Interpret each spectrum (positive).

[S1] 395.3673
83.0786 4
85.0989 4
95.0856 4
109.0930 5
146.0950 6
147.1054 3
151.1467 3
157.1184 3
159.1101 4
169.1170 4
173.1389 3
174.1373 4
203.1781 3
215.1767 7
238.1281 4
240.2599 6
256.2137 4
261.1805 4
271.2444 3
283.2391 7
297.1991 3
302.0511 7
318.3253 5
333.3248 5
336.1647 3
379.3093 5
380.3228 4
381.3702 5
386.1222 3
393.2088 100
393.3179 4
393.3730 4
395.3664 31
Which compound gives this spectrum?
Tentative composition C29H47+. This scan alone may not settle the call. Much of the strong signal is not assigned to this ion. Elutes at 7.9 min.

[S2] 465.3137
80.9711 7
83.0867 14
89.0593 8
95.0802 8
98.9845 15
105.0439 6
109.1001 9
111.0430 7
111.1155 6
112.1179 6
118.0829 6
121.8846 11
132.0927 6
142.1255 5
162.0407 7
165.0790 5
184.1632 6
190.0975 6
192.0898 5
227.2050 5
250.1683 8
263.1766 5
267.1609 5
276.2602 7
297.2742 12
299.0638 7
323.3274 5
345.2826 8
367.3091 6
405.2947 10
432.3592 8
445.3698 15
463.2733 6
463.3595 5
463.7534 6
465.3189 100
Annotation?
Tentative composition C25H46NaO6+. This scan alone may not settle the call. Elutes at 7.9 min.

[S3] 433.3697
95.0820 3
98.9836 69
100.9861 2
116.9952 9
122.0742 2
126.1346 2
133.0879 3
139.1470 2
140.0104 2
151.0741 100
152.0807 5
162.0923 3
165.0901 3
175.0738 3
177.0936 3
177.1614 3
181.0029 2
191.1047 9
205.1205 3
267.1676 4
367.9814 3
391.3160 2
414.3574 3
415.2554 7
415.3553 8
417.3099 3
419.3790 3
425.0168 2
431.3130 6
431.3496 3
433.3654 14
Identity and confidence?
Tentative composition C28H49O3+. Elutes at 7.9 min.
Candidates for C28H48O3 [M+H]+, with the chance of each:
- 13'-Hydroxy-gamma-tocopherol, Cc1c(O)cc2c(c1C)OC(C)(CCCC(C)CCCC(C)CCCC(C)CO)CC2 (0.23)
- Cc1cc(O)c(C)c2c1OC(C)(CCCC(C)CCCC(C)CCCC(C)CO)CC2 (in silico) (0.05)
- none of these (0.72)
Peak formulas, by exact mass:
- 151.0741 C9H11O2+
- 191.1047 C12H15O2+
- 415.3553 C28H47O2+ (H2O lost)
- 433.3654 C28H49O3+ (precursor)

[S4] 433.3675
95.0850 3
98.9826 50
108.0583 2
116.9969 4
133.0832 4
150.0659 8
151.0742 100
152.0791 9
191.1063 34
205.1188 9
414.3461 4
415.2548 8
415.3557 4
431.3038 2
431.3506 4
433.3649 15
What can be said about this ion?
Tentative composition C28H49O3+. Elutes at 7.9 min.
Candidates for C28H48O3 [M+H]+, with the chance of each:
- 13'-Hydroxy-gamma-tocopherol, Cc1c(O)cc2c(c1C)OC(C)(CCCC(C)CCCC(C)CCCC(C)CO)CC2 (0.24)
- Cc1cc(O)c(C)c2c1OC(C)(CCCC(C)CCCC(C)CCCC(C)CO)CC2 (in silico) (0.05)
- none of these (0.71)
Peak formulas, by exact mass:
- 151.0742 C9H11O2+
- 191.1063 C12H15O2+
- 415.3557 C28H47O2+ (H2O lost)
- 433.3649 C28H49O3+ (precursor)

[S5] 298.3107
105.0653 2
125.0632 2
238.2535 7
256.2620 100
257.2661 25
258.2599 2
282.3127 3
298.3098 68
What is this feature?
C19H40NO+; most likely C19H39NO as [M+H]+. No structure assigned. This scan alone may not settle the call. Elutes at 7.9 min.
Candidates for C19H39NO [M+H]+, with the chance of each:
- Hexadecanoic acid propylamide, CCCCCCCCCCCCCCCC(=O)NCCC (0.15)
- Palmitoylisopropylamide, CCCCCCCCCCCCCCCC(=O)NC(C)C (0.05)
- none of these (0.80)
Peak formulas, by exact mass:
- 256.2620 C16H34NO+ (C3H6 lost)
- 298.3098 C19H40NO+ (precursor)

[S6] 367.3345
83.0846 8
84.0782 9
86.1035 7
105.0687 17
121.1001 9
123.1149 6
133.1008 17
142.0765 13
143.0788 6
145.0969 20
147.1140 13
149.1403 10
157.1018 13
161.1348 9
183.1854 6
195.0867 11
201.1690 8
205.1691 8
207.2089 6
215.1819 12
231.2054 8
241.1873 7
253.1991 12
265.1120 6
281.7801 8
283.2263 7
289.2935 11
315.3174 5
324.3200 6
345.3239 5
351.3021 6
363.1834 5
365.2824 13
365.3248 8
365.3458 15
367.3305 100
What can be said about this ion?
The ion is C27H43+. This scan alone may not settle the call. Elutes at 7.9 min.

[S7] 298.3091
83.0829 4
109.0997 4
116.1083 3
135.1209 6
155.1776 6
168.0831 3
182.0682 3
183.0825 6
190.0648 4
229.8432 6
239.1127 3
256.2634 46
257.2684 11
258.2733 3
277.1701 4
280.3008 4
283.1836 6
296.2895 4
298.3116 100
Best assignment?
Candidate ion formulas, none certain: C19H40NO+ (score 0.87, explains 34%). If right, neutral C19H39NO, [M+H]+. Assuming C19H40NO+: peaks explained: 256.2634 C16H34NO+, 155.1776 C11H23+, 109.0997 C8H13+. Elutes at 8.0 min.

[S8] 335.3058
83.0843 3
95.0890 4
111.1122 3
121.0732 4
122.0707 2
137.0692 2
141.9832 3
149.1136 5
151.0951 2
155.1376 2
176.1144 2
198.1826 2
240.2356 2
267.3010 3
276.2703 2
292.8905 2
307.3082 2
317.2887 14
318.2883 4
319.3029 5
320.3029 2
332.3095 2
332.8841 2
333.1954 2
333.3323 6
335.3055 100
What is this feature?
Tentative composition C21H39N2O+. This scan alone may not settle the call. Elutes at 8.0 min.

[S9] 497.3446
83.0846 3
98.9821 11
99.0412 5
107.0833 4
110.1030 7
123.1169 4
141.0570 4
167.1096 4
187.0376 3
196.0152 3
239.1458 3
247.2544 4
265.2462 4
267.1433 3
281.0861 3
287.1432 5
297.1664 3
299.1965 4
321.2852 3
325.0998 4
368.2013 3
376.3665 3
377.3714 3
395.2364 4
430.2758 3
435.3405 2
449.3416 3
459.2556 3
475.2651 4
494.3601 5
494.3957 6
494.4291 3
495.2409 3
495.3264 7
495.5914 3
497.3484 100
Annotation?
Tentative composition C28H49O7+. This scan alone may not settle the call. Elutes at 8.0 min.

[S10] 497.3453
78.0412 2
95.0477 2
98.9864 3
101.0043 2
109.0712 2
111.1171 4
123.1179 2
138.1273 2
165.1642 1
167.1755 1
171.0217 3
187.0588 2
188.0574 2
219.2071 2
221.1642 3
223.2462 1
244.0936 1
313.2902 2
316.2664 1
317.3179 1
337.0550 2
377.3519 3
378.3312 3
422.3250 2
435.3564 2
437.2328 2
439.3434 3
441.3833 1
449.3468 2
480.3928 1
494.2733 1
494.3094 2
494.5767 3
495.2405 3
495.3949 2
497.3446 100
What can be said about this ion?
Tentative composition C28H49O7+. This scan alone may not settle the call. Elutes at 8.0 min.

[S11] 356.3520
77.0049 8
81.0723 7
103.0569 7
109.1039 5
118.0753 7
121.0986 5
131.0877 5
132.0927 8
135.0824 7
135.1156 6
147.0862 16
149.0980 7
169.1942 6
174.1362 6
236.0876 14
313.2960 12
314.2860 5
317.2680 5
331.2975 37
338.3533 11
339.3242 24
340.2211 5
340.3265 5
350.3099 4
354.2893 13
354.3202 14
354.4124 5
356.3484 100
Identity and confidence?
Tentative composition C22H46NO2+. Elutes at 8.1 min.

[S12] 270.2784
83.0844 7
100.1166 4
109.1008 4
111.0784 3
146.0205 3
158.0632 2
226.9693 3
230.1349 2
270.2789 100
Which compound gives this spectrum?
Tentative composition C17H36NO+. Elutes at 8.1 min.

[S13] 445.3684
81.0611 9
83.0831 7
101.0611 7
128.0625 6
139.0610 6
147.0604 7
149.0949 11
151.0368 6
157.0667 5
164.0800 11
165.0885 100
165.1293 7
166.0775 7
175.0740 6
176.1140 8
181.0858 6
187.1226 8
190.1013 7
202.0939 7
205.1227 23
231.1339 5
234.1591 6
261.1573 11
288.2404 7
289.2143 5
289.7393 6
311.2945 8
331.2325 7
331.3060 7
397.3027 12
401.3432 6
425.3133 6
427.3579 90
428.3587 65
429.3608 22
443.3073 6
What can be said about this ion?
Tentative composition C29H49O3+. Elutes at 8.1 min.
Peak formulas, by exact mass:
- 149.0949 C10H13O+
- 151.0368 C8H7O3+
- 165.0885 C10H13O2+
- 175.0740 C11H11O2+
- 181.0858 C10H13O3+
- 289.2143 C19H29O2+
- 311.2945 C20H39O2+
- 428.3587 C29H48O2+•

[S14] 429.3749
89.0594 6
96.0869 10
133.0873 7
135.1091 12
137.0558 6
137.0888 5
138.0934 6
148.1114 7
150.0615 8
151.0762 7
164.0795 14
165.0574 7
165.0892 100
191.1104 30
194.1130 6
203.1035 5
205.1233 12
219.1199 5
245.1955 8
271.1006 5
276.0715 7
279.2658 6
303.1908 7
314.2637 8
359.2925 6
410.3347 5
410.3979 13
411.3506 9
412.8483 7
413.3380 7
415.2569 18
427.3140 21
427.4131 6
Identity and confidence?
The ion is C29H49O2+. This scan alone may not settle the call. Elutes at 8.1 min.

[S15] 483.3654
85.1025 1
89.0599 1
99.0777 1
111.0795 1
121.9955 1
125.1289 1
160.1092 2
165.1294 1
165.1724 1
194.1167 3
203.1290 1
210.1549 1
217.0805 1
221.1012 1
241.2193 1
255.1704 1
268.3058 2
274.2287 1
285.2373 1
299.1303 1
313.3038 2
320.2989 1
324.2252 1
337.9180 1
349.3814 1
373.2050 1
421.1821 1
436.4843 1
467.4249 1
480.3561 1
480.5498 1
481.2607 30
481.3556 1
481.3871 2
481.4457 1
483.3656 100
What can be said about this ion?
Tentative composition C26H52NaO6+. This ion alone may not settle the call. Elutes at 8.1 min.

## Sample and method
Organism: Homo sapiens
Acquired on: maXis impact HD
This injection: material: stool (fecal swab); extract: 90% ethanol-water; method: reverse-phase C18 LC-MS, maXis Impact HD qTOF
Dataset: American Gut Phase 1 - Metabolomics
Tags: human, stool, fecal, metabolome
